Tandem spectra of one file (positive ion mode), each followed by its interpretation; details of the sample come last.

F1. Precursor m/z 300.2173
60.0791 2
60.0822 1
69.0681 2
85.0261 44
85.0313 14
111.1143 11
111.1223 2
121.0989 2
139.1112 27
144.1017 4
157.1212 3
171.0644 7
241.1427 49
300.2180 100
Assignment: Losses from the precursor: C3H9N to 241.1427. Small ions: 171.0644 C8H11O4+, 144.1017 C7H14NO2+, 139.1112 C9H15O+. Observed at 6.0 min.

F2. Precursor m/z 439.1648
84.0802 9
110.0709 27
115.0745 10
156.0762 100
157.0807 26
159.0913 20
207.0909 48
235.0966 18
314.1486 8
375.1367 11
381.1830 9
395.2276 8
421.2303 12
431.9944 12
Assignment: [M+H]+ of C22H23ClN6O2; a weak lead is CCCC(O)c1nc(Cl)c(CO)n1Cc1ccc(-c2ccccc2-c2nn[nH]n2)cc1 or something close to it. A better scan would help confirm this. (p = 0.50). Observed at 6.1 min.
Chance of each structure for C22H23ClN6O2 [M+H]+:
CCCC(O)c1nc(Cl)c(CO)n1Cc1ccc(-c2ccccc2-c2nn[nH]n2)cc1, p=20%
CC(O)CCc1nc(Cl)c(CO)n1Cc1ccc(-c2ccccc2-c2nn[nH]n2)cc1, p=13%
CCCCc1nc(Cl)c(C(O)O)n1Cc1ccc(-c2ccccc2-c2nn[nH]n2)cc1, p=8%
none of these, p=59%
Annotated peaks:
84.0802: C5H10N+
110.0709: C5H8N3+
115.0745: C6H11O2+
156.0762: C6H10N3O2+
159.0913: C10H11N2+
207.0909: C14H11N2+
235.0966: C14H11N4+

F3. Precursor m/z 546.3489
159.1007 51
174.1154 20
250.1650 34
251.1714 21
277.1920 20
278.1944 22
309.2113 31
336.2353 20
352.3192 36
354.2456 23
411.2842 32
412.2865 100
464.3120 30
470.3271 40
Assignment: The ion is C24H52NO12+. A better scan would help confirm this. Observed at 6.1 min.

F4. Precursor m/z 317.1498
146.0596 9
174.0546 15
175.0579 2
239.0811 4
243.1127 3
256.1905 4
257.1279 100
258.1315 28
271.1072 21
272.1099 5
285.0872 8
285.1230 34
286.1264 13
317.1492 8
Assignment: Ion C17H21N2O4+, likely [M+H]+ of C17H20N2O4; structure open. (p = 0.85). Observed at 6.1 min.
Annotated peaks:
146.0596: C9H8NO+
174.0546: C10H8NO2+
257.1279: C15H17N2O2+ (C2H4O2 lost)
271.1072: C15H15N2O3+ (C2H6O lost)
285.1230: C16H17N2O3+ (CH4O lost)
317.1492: C17H21N2O4+ precursor

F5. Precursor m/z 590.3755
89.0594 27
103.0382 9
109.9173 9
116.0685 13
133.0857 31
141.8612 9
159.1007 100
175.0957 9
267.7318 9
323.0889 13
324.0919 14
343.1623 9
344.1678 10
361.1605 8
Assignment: Ion formula probably C26H56NO13+. (p = 0.87). Observed at 6.2 min.
Annotated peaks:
89.0594: C4H9O2+
103.0382: C4H7O3+
133.0857: C6H13O3+
159.1007: C8H15O3+
175.0957: C8H15O4+

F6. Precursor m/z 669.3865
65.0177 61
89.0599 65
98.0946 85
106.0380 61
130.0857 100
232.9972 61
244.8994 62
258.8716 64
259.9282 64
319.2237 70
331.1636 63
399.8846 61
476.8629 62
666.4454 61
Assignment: Ion formula probably C36H53N4O8+. A better scan would help confirm this. Observed at 6.3 min.

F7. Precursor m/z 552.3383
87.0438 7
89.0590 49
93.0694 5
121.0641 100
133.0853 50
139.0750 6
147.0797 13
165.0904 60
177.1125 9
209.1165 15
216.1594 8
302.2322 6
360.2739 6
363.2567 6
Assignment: Likely OCCOCCOCCOCCOCCOCCOCCOCCOCCOCCOc1ccccc1 (C26H46O11, [M+NH4]+). (p = 0.73). Observed at 6.3 min.
Chance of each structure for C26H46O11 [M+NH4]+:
OCCOCCOCCOCCOCCOCCOCCOCCOCCOCCOc1ccccc1, p=73%
none of these, p=27%
Annotated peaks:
87.0438: C4H7O2+
89.0590: C4H9O2+
93.0694: C7H9+
121.0641: C8H9O+
133.0853: C6H13O3+
139.0750: C8H11O2+
147.0797: C10H11O+
165.0904: C10H13O2+
209.1165: C12H17O3+
216.1594: C11H22NO3+
302.2322: C16H32NO4+
360.2739: C19H38NO5+

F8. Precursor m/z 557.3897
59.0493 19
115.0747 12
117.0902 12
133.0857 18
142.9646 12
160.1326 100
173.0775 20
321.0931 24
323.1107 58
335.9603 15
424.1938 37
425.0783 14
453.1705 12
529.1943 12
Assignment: The ion is C27H57O11+. A better scan would help confirm this. Observed at 6.3 min.

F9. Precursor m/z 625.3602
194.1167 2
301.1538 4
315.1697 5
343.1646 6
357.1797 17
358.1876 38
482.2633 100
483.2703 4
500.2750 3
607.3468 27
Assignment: Ion C34H49N4O7+, likely [M+H]+ of C34H48N4O7; structure open. Class: Tetrapyrroles and derivatives. (p = 0.87). Observed at 6.5 min.
Annotated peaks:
301.1538: C17H21N2O3+
315.1697: C18H23N2O3+
343.1646: C19H23N2O4+
357.1797: C20H25N2O4+
358.1876: C20H26N2O4+•
482.2633: C27H36N3O5+
607.3468: C34H47N4O6+ (H2O lost)

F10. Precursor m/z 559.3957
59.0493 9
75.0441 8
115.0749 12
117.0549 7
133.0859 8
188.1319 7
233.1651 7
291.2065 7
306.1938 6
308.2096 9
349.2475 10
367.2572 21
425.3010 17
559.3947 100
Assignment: Small ions: 133.0859 C6H13O3+, 115.0749 C6H11O2+, 75.0441 C3H7O2+, 59.0493 C3H7O+. Observed at 6.5 min.

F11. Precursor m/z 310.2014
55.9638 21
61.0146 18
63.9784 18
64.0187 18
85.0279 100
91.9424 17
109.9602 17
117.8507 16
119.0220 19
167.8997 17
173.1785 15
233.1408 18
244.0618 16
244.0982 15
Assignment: Ion formula probably C17H28NO4+. (p = 0.84). Observed at 6.5 min.
Annotated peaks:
64.0187: C4H2N+
85.0279: C4H5O2+
233.1408: C14H19NO2+•

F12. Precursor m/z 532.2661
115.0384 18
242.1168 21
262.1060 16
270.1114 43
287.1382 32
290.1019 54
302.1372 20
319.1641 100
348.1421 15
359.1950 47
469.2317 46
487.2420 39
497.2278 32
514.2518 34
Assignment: Ion C27H38N3O8+, likely [M+H]+ of C27H37N3O8; structure open. (p = 0.89). Observed at 6.5 min.
Annotated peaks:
115.0384: C5H7O3+
242.1168: C15H16NO2+
262.1060: C14H16NO4+
270.1114: C16H16NO3+
287.1382: C16H19N2O3+
290.1019: C15H16NO5+
302.1372: C17H20NO4+
319.1641: C17H23N2O4+
348.1421: C18H22NO6+
359.1950: C20H27N2O4+
469.2317: C26H33N2O6+ (CH5NO2 lost)
487.2420: C26H35N2O7+ (CH3NO lost)
497.2278: C27H33N2O7+ (H2O + NH3 lost)
514.2518: C27H36N3O7+ (H2O lost)

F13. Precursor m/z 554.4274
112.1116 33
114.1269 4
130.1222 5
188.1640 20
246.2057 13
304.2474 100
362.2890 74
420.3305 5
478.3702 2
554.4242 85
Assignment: Tentative formulas, best first: C28H60NO9+ (97% of fragment height). Under C28H60NO9+: fragment formulas: 420.3305 C22H46NO6+, 362.2890 C19H40NO5+, 304.2474 C16H34NO4+, 246.2057 C13H28NO3+, 188.1640 C10H22NO2+. Observed at 6.6 min.

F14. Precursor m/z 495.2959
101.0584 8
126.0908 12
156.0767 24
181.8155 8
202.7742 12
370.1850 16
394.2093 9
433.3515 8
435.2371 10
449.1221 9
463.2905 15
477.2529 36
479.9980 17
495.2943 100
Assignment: Ion formula probably C27H43O8+. A better scan would help confirm this. Observed at 6.6 min.

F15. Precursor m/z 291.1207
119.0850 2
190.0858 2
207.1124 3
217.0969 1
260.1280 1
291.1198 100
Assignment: Small ions: 119.0850 C9H11+. Observed at 6.7 min.

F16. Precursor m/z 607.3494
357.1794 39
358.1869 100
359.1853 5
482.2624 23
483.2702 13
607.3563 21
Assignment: Ion formula probably C34H47N4O6+. (p = 0.69). Observed at 6.8 min.
Chance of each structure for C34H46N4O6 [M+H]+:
CCC1=C(C)C(Cc2[nH]c(C=C3N=C(CC4NC(=O)C(C)C4CC)C(C)=C3CCC(=O)O)c(CCC(=O)OC)c2C)NC1=O (in silico), p=14%
CCC1=C(C)C(Cc2[nH]c(C=C3N=C(CC4NC(=O)C(C)C4CC)C(C)=C3CCC(=O)OC)c(CCC(=O)O)c2C)NC1=O (in silico), p=3%
none of these, p=83%
Annotated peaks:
357.1794: C20H25N2O4+
358.1869: C20H26N2O4+•
482.2624: C27H36N3O5+

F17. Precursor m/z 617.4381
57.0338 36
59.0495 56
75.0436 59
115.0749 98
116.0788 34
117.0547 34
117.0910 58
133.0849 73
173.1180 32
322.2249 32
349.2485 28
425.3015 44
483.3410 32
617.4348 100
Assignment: Ion formula probably C30H63O12+. The selected precursor is its M+2 isotope peak. Observed at 7.0 min.

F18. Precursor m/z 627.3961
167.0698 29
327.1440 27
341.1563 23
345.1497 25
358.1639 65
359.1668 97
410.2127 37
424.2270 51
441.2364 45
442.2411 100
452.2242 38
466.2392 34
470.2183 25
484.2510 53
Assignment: Small ions: 167.0698 C9H11O3+. Observed at 7.1 min.

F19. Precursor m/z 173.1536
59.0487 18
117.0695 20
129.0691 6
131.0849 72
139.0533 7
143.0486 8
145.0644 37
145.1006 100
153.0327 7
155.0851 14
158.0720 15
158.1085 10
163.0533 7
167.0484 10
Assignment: The ion is C10H21O2+. Observed at 7.3 min.

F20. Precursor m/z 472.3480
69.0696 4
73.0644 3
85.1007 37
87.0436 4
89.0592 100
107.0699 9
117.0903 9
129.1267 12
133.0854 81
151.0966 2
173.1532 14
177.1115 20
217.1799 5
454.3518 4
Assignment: [M+NH4]+ of C22H46O9; best candidate, uncertain: CCCCCCOCCOCCOCCOCCOCCOCCOCCOCCO. (p = 0.59). Observed at 7.3 min.
Chance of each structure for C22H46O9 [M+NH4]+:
CCCCCCOCCOCCOCCOCCOCCOCCOCCOCCO, p=59%
CCC(C)CCOCCOCCOCCOCCOCCOCCOCCOCCO, p=8%
none of these, p=33%
Annotated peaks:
69.0696: C5H9+
85.1007: C6H13+
89.0592: C4H9O2+
107.0699: C4H11O3+
117.0903: C6H13O2+
129.1267: C8H17O+
133.0854: C6H13O3+
173.1532: C10H21O2+
177.1115: C8H17O4+

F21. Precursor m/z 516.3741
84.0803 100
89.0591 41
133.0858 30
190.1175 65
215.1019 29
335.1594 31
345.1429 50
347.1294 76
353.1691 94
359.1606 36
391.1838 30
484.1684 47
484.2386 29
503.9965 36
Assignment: The ion is C24H54NO10+. A better scan would help confirm this. Observed at 7.4 min.

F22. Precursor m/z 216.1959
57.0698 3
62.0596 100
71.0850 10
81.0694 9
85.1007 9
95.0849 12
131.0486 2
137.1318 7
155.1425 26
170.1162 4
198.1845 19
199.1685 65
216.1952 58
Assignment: [M+H]+ of C12H25NO2; best candidate, uncertain: NAE 10:0, CCCCCCCCCC(=O)NCCO. (p = 0.66). Observed at 7.5 min.
Chance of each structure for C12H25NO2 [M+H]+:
NAE 10:0, CCCCCCCCCC(=O)NCCO, p=66%
1-(2-hydroxyethylamino)dec-1-en-2-ol, CCCCCCCCC(O)=CNCCO, p=3%
none of these, p=31%
Annotated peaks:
62.0596: C2H8NO+
71.0850: C5H11+
81.0694: C6H9+
85.1007: C6H13+
95.0849: C7H11+
137.1318: C10H17+ (C2H9NO2 lost)
155.1425: C10H19O+ (C2H7NO lost)
198.1845: C12H24NO+ (H2O lost)
199.1685: C12H23O2+ (NH3 lost)
216.1952: C12H26NO2+ precursor

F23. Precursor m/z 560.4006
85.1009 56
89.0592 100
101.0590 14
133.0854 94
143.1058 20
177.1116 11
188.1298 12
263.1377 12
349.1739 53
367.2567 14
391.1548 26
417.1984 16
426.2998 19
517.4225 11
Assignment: Ion formula probably C26H58NO11+. Class: Organooxygen compounds. (p = 0.59). Observed at 7.5 min.
Chance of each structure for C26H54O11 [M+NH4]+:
CCCCCCOCCOCCOCCOCCOCCOCCOCCOCCOCCOCCO, p=14%
none of these, p=86%
Annotated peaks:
85.1009: C6H13+
89.0592: C4H9O2+
101.0590: C5H9O2+
133.0854: C6H13O3+
143.1058: C8H15O2+
177.1116: C8H17O4+

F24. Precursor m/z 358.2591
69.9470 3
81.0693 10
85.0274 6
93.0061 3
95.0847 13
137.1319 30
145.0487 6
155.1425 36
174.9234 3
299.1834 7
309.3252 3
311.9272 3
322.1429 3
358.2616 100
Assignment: Losses from the precursor: C3H9N to 299.1834. Tentative formulas, best first: C19H36NO5+ (60% of fragment height). The first would be C19H35NO5 as [M+H]+. Under C19H36NO5+: assigned ions: 299.1834 C16H27O5+, 155.1425 C10H19O+, 145.0487 C6H9O4+, 137.1319 C10H17+, 95.0847 C7H11+, 85.0274 C4H5O2+, 81.0693 C6H9+. Observed at 7.5 min.

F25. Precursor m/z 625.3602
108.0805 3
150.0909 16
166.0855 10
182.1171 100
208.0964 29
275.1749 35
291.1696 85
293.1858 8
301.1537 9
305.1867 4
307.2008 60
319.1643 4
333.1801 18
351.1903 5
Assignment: Ion formula probably C34H49N4O7+. (p = 0.69). Observed at 7.5 min.
Annotated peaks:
150.0909: C9H12NO+
166.0855: C9H12NO2+
182.1171: C10H16NO2+
208.0964: C11H14NO3+
275.1749: C16H23N2O2+
291.1696: C16H23N2O3+
301.1537: C17H21N2O3+
307.2008: C17H27N2O3+
333.1801: C18H25N2O4+
351.1903: C18H27N2O5+

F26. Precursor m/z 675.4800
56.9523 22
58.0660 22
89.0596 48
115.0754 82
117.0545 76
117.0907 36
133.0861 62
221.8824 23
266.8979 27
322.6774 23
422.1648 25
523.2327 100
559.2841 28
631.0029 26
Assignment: Ion formula probably C33H69O13+. The selected precursor is its M+2 isotope peak. Observed at 7.5 min.

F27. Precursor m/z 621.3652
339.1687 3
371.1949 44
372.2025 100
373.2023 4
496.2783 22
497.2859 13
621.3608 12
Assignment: Ion C35H49N4O6+, likely [M+H]+ of C35H48N4O6; structure open. (p = 0.83). Observed at 7.6 min.
Chance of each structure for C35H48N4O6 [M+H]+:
CCC1=C(C)C(Cc2[nH]c(C=C3N=C(CC4NC(=O)C(C)C4CC)C(C)=C3CCC(=O)OC)c(CCC(=O)OC)c2C)NC1=O (in silico), p=18%
none of these, p=82%
Annotated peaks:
371.1949: C21H27N2O4+
372.2025: C21H28N2O4+•
496.2783: C28H38N3O5+
621.3608: C35H49N4O6+ precursor

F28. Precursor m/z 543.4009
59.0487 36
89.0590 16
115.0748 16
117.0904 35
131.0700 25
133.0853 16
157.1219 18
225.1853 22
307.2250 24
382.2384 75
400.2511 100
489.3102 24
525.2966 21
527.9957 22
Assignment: Ion formula probably C27H57O10+. The selected precursor is its M+2 isotope peak. Observed at 7.8 min.

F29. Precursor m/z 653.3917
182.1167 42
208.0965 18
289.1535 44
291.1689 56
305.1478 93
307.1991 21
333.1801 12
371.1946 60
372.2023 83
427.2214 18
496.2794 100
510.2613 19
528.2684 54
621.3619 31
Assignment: Losses from the precursor: CH4O to 621.3619. Tentative formulas, best first: C36H53N4O7+ (94% of fragment height). Observed at 7.9 min.

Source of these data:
Source given for the study: environmental samples
Acquired on: LTQ Orbitrap Elite
Extract: PPL solid-phase extraction
Method: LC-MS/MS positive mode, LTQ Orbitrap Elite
Site: Tijuana River
Setting: river water (Tijuana River)
Latitude and longitude as deposited: 32.55 N, 117.08 W
Material: seawater or river water
Title: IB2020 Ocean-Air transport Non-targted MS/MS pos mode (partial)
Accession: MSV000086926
